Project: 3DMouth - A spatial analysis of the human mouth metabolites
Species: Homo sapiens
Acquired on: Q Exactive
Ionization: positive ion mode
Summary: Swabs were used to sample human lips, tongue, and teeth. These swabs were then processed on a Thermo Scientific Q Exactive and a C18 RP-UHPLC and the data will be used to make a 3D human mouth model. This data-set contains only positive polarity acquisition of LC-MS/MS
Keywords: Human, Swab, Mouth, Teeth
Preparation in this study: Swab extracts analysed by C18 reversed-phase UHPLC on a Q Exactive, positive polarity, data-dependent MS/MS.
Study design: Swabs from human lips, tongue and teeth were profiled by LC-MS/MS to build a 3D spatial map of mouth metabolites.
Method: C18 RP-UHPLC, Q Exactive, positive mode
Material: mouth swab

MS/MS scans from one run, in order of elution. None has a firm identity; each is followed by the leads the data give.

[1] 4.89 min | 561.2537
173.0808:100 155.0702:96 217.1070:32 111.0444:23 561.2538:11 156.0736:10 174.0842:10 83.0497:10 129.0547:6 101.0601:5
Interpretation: Ion formula probably C26H41O13+. Another ion of the same compound would help confirm this. (p = 0.52).
Fragment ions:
- 561.2538 = C26H41O13+ (precursor)
- 129.0547 = C6H9O3+
- 111.0444 = C6H7O2+
- 101.0601 = C5H9O2+
- 83.0497 = C5H7O+

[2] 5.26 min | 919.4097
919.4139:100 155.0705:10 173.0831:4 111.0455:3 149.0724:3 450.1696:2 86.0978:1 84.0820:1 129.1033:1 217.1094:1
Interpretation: Fragments with one fitting formula: 86.0978 C5H12N+, 84.0820 C5H10N+.

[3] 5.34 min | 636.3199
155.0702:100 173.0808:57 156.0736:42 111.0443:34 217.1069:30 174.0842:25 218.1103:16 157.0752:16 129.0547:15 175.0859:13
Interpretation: Ion formula probably C29H50NO14+. A better scan would help confirm this. (p = 0.69).
Fragment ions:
- 129.0547 = C6H9O3+
- 111.0443 = C6H7O2+

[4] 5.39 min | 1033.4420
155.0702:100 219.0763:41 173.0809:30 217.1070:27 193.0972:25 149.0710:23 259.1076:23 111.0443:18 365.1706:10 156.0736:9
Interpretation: Ion formula probably C46H74NaO24+. Another ion of the same compound would help confirm this. (p = 0.68).
Fragment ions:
- 365.1706 = C21H26NaO4+
- 259.1076 = C17H16NaO+
- 219.0763 = C14H12NaO+
- 111.0443 = C6H7O2+

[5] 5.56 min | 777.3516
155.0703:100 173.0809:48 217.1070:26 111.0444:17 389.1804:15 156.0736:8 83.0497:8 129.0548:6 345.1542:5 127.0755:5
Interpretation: Ion formula probably C36H57O18+. Another ion of the same compound would help confirm this. (p = 0.69).
Fragment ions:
- 345.1542 = C16H25O8+
- 129.0548 = C6H9O3+
- 127.0755 = C7H11O2+
- 111.0444 = C6H7O2+
- 83.0497 = C5H7O+

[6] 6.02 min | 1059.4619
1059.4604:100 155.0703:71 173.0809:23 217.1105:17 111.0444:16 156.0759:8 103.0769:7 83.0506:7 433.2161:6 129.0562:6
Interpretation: Likely formula C48H76O24 ([M+Na]+, ion C48H76NaO24+). Another ion of the same compound would help confirm this. (p = 0.72).
Fragment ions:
- 1059.4604 = C48H76NaO24+ (precursor)
- 129.0562 = C6H9O3+
- 111.0444 = C6H7O2+
- 103.0769 = C5H11O2+
- 83.0506 = C5H7O+

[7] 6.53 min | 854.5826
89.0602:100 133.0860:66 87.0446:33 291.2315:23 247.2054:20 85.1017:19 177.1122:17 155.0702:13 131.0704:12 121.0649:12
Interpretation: [M+NH4]+ of C43H80O15; a weak lead is CCCCCCCCCc1ccc(OCCOCCOCCOCCOCCOCCOCCOCCOCCOCCOCCOCCOCCOCCO)cc1 or something close to it. (p = 0.52).
Fragment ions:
- 291.2315 = C19H31O2+
- 247.2054 = C17H27O+
- 177.1122 = C8H17O4+
- 131.0704 = C6H11O3+
- 121.0649 = C8H9O+
- 89.0602 = C4H9O2+
- 87.0446 = C4H7O2+
- 85.1017 = C6H13+
Ranked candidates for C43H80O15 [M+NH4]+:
- CCCCCCCCCc1ccc(OCCOCCOCCOCCOCCOCCOCCOCCOCCOCCOCCOCCOCCOCCO)cc1: 0.33
- CCC(C)CCC(CC)c1ccc(OCCOCCOCCOCCOCCOCCOCCOCCOCCOCCOCCOCCOCCOCCO)cc1: 0.06
- CCCCCCC(C)(C)c1ccc(OCCOCCOCCOCCOCCOCCOCCOCCOCCOCCOCCOCCOCCOCCO)cc1: 0.04
- other: 0.57

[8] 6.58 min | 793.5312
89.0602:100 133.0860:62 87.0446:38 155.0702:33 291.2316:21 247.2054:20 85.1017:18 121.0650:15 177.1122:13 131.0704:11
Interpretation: [M+H]+ of C41H76O14; a weak lead is CCCCCCCCCc1ccc(OCCOCCOCCOCCOCCOCCOCCOCCOCCOCCOCCOCCOCCO)cc1 or something close to it. (p = 0.52).
Fragment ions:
- 291.2316 = C19H31O2+
- 247.2054 = C17H27O+
- 177.1122 = C8H17O4+
- 131.0704 = C6H11O3+
- 121.0650 = C8H9O+
- 89.0602 = C4H9O2+
- 87.0446 = C4H7O2+
- 85.1017 = C6H13+
Ranked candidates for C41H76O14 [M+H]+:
- CCCCCCCCCc1ccc(OCCOCCOCCOCCOCCOCCOCCOCCOCCOCCOCCOCCOCCO)cc1: 0.31
- CCC(C)CCC(CC)c1ccc(OCCOCCOCCOCCOCCOCCOCCOCCOCCOCCOCCOCCOCCO)cc1: 0.05
- CCCCCCC(C)(C)c1ccc(OCCOCCOCCOCCOCCOCCOCCOCCOCCOCCOCCOCCOCCO)cc1: 0.03
- other: 0.61

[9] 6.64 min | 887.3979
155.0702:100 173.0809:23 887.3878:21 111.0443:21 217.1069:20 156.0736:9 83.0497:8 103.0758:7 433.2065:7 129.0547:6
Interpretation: Likely formula C40H64O20 ([M+Na]+, ion C40H64NaO20+). Another ion of the same compound would help confirm this. (p = 0.76).
Fragment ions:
- 887.3878 = C40H64NaO20+ (precursor)
- 129.0547 = C6H9O3+
- 111.0443 = C6H7O2+
- 103.0758 = C5H11O2+
- 83.0497 = C5H7O+

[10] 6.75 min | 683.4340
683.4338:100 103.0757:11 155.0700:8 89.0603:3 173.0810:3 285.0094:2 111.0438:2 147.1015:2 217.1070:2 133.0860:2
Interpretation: Likely formula C35H64O11 ([M+Na]+, ion C35H64NaO11+). Another ion of the same compound would help confirm this. (p = 0.79).
Fragment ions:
- 683.4338 = C35H64NaO11+ (precursor)
- 147.1015 = C7H15O3+
- 103.0757 = C5H11O2+
- 89.0603 = C4H9O2+

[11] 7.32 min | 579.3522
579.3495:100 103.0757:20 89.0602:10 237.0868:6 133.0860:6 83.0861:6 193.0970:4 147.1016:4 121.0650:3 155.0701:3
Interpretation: Likely formula C30H52O9 ([M+Na]+, ion C30H52NaO9+). Another ion of the same compound would help confirm this. (p = 0.74).
Fragment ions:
- 579.3495 = C30H52NaO9+ (precursor)
- 147.1016 = C7H15O3+
- 121.0650 = C8H9O+
- 103.0757 = C5H11O2+
- 89.0602 = C4H9O2+
- 83.0861 = C6H11+

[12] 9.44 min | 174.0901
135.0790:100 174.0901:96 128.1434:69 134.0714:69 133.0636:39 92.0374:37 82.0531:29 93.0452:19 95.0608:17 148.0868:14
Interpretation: No confident match or formula.

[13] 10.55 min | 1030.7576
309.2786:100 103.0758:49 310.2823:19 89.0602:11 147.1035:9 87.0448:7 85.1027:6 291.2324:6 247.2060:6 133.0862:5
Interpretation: Fragments with one fitting formula: 89.0602 C4H9O2+, 87.0448 C4H7O2+, 85.1027 C6H13+.

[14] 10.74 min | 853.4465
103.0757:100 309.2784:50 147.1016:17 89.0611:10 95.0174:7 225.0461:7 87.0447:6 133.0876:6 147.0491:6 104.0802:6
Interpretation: Fragments with one fitting formula: 89.0611 C4H9O2+, 87.0447 C4H7O2+.
